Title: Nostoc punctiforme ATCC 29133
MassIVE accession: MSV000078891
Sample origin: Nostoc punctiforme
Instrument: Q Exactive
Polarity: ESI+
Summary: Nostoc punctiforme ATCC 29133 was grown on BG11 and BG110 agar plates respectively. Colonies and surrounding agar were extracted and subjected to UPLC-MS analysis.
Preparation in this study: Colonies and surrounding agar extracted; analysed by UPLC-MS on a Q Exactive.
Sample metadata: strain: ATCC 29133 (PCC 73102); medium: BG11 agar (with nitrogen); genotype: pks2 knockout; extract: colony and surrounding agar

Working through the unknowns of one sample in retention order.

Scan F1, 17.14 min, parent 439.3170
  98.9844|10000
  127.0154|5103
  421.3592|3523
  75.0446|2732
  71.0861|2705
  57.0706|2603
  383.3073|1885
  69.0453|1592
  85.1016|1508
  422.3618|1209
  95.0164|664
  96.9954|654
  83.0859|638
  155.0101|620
Low-mass fragments fit 85.1016 C6H13+, 83.0859 C6H11+, 75.0446 C3H7O2+, 71.0861 C5H11+, 69.0453 C3H5N2+.

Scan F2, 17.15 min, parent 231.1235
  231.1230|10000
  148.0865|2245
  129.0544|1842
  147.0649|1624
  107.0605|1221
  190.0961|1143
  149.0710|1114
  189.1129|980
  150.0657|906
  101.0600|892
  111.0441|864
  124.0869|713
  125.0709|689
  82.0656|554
Low-mass fragments fit 149.0710 C8H9N2O+, 129.0544 C6H9O3+, 125.0709 C6H9N2O+, 124.0869 C6H10N3+, 111.0441 C6H7O2+, 107.0605 C6H7N2+, 101.0600 C5H9O2+, 82.0656 C5H8N+.

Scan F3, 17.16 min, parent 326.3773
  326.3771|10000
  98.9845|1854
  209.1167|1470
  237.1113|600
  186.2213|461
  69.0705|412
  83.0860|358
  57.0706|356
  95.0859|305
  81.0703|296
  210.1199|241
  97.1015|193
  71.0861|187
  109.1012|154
Low-mass fragments fit 109.1012 C8H13+, 97.1015 C7H13+, 95.0859 C7H11+, 83.0860 C6H11+, 81.0703 C6H9+, 71.0861 C5H11+, 69.0705 C5H9+.

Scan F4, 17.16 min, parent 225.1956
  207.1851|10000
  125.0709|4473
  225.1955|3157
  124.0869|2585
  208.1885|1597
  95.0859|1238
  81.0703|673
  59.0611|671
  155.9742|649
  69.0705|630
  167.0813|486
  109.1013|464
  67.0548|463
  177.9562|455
Low-mass fragments fit 125.0709 C6H9N2O+, 95.0859 C7H11+, 81.0703 C6H9+, 69.0705 C5H9+, 59.0611 C2H7N2+.

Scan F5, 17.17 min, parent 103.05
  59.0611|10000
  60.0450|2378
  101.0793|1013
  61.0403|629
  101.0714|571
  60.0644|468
Low-mass fragments fit 60.0450 C2H6NO+, 59.0611 C2H7N2+.

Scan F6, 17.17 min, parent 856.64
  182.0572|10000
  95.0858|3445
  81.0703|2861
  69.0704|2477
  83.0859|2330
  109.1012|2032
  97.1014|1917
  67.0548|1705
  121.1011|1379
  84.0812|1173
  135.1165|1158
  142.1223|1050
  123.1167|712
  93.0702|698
Low-mass fragments fit 123.1167 C9H15+, 121.1011 C9H13+, 109.1012 C8H13+, 97.1014 C7H13+, 95.0858 C7H11+, 93.0702 C7H9+, 84.0812 C5H10N+, 83.0859 C6H11+, 81.0703 C6H9+, 69.0704 C5H9+, 67.0548 C5H7+.

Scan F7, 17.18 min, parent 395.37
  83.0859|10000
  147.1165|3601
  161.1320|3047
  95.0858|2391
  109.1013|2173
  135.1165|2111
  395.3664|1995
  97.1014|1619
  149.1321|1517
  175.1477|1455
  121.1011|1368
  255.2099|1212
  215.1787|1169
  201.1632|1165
Low-mass fragments fit 121.1011 C9H13+, 109.1013 C8H13+, 97.1014 C7H13+, 95.0858 C7H11+, 83.0859 C6H11+.

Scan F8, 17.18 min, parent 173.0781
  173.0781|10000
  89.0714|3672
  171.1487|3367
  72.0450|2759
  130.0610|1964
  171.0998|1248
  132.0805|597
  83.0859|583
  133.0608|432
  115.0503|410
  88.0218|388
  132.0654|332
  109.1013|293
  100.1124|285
Low-mass fragments fit 132.0654 C5H10NO3+, 115.0503 C4H7N2O2+.
